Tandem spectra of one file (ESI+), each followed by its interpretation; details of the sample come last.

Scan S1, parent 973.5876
955.6570=6
954.6274=4
915.7439=3
888.0895=6
887.0364=4
869.7026=4
864.1486=3
731.1528=4
663.5139=3
487.2922=100 (C22H49O7P2+)
431.1788=49
375.1987=59
319.1381=6
263.0721=7
Assignment: Ion formula probably C58H87O8P2+. A better scan would help confirm this. (p = 0.80). Eluted at 846 s.
Structure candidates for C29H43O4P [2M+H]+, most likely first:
CC(C)(C)c1cc2c(c(C(C)(C)C)c1)OP(=O)(O)Oc1c(cc(C(C)(C)C)cc1C(C)(C)C)C2: 0.30
something else: 0.70

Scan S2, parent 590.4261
447.2572=7 (C22H39O9+ loss of C9H21N)
427.3055=4
335.2573=5
291.2314=73 (C19H31O2+)
273.2206=6 (C19H29O+)
247.2054=45 (C17H27O+)
221.1384=4
209.1169=14 (C12H17O3+)
191.1062=6 (C12H15O2+)
177.1118=26
165.0908=32 (C10H13O2+)
149.0958=8 (C10H13O+)
147.0803=12 (C10H11O+)
133.0858=100
131.0701=6 (C6H11O3+)
121.0647=25 (C8H9O+)
Assignment: Tentatively CCCCCCCCCc1ccc(OCCOCCOCCOCCOCCOCCOCCOCCO)cc1 or a related isomer (C31H56O9, [M+NH4]+). (p = 0.52). Eluted at 863 s.
Structure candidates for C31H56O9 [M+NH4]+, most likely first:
CCCCCCCCCc1ccc(OCCOCCOCCOCCOCCOCCOCCOCCO)cc1: 0.32
CCCCCCC(C)(C)c1ccc(OCCOCCOCCOCCOCCOCCOCCOCCO)cc1: 0.06
CCC(C)CCC(CC)c1ccc(OCCOCCOCCOCCOCCOCCOCCOCCO)cc1: 0.04
CCCCC(CCCC)c1ccc(OCCOCCOCCOCCOCCOCCOCCOCCO)cc1: 0.04
CCCCCC(C)(CC)c1ccc(OCCOCCOCCOCCOCCOCCOCCOCCO)cc1: 0.03
something else: 0.51

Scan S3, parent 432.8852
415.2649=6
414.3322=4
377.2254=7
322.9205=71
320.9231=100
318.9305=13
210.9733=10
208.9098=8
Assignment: Likely inorganic or metal-containing ion. (p = 0.80). Eluted at 932 s.

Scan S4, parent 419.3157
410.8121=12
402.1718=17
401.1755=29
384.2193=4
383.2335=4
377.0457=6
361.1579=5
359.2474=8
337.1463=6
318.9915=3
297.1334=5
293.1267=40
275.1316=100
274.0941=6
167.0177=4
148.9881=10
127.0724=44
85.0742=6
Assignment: Composition C26H43O4+; not identified further. A better scan would help confirm this. Some main peaks are unassigned, so the spectrum may be mixed. Eluted at 939 s.

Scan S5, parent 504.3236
487.2971=36 (C29H44O4P+ loss of NH3)
438.1747=5
431.2335=100 (C25H36O4P+ loss of C4H11N)
375.1710=91 (C21H28O4P+ loss of C8H19N)
367.8211=5
335.0289=9
267.1079=5
256.0692=5
187.8501=5
183.0729=5
178.1844=4
114.0274=4
Assignment: Ion formula probably C29H47NO4P+. (p = 0.59). Eluted at 854 s.
Structure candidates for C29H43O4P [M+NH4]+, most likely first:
CC(C)(C)c1cc2c(c(C(C)(C)C)c1)OP(=O)(O)Oc1c(cc(C(C)(C)C)cc1C(C)(C)C)C2: 0.37
something else: 0.63

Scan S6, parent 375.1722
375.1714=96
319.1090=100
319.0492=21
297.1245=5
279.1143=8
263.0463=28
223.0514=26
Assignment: Precursor loses C4H8 to 319.1090. Ranked ion formulas (unconfirmed): C21H28O4P+, score 0.65; C22H28ClO3+, score 0.12; C26H24NaO+, score 0.11. If right, neutral C21H27O4P, [M+H]+. Assuming C21H28O4P+: peaks explained: 319.1090 C17H20O4P+, 297.1245 C15H22O4P+, 279.1143 C15H20O3P+, 263.0463 C13H12O4P+, 223.0514 C11H12O3P+. Eluted at 868 s.

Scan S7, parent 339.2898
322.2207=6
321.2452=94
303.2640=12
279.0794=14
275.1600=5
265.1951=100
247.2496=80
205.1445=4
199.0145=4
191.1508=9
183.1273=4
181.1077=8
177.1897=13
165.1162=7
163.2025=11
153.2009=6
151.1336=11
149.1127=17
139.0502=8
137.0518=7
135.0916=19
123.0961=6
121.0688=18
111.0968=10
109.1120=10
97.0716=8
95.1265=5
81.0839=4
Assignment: Composition C21H39O3+; not identified further. A better scan would help confirm this. Some main peaks are unassigned, so the spectrum may be mixed. Eluted at 847 s.

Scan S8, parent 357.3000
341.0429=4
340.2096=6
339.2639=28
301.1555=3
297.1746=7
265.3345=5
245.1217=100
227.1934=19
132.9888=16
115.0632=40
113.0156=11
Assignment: Composition C21H41O4+; not identified further. A better scan would help confirm this. Some main peaks are unassigned, so the spectrum may be mixed. Eluted at 907 s.

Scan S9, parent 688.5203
177.1119=24 (C8H17O4+)
133.0857=100 (C6H13O3+)
131.0701=5 (C6H11O3+)
117.0909=15 (C6H13O2+)
111.1173=5 (C8H15+)
97.1011=4 (C7H13+)
Assignment: Tentatively CCCCCCCCCCCCOCCOCCOCCOCCOCCOCCOCCOCCOCCOCCOCCO or a related isomer (C34H70O12, [M+NH4]+). (p = 0.69). Eluted at 958 s.
Structure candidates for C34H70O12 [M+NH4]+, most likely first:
CCCCCCCCCCCCOCCOCCOCCOCCOCCOCCOCCOCCOCCOCCOCCO: 0.69
something else: 0.31

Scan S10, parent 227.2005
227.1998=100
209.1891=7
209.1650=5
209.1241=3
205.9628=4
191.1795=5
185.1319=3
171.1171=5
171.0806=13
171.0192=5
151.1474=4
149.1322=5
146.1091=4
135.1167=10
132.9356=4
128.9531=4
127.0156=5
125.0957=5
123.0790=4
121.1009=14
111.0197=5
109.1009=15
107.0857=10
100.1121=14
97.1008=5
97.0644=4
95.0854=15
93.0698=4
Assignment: Composition C14H27O2+; not identified further. Eluted at 887 s.

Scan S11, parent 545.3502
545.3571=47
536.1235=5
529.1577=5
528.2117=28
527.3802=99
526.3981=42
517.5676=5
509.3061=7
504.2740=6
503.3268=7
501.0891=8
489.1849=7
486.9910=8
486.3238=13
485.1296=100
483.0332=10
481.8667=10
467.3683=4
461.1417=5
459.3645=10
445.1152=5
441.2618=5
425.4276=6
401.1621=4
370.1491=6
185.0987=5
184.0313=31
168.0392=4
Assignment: Ion formula probably C31H50N2O4P+. This ion alone may not settle the call. Some main peaks are unassigned, so the spectrum may be mixed. Eluted at 898 s.

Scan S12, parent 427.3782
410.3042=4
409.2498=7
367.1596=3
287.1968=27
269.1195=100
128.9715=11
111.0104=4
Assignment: Composition C26H51O4+; not identified further. A better scan would help confirm this. Some main peaks are unassigned, so the spectrum may be mixed. Eluted at 943 s.

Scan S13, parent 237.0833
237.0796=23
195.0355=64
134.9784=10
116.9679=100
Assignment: Likely calcium adduct ion: CaC8H21O3S+. (p = 0.93). Eluted at 902 s.

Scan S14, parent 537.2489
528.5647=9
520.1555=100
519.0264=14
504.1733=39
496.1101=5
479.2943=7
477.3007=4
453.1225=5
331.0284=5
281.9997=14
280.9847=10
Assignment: Likely siloxane background ion. A better scan would help confirm this. (p = 0.93). Eluted at 868 s.

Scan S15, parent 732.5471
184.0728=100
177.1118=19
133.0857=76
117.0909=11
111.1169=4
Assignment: Small ions: 133.0857 C6H13O3+, 117.0909 C6H13O2+. Eluted at 951 s.

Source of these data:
Source: Homo sapiens
Acquired on: LTQ Orbitrap Velos
Study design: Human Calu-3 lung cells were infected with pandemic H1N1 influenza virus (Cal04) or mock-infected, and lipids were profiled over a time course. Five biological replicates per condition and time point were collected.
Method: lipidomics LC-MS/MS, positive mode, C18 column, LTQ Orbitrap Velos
Treatment: mock infection
Extract: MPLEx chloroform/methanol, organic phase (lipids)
Time: 12 h
Material: cultured lung cells, lipid extract
Strain: Calu-3
Dataset: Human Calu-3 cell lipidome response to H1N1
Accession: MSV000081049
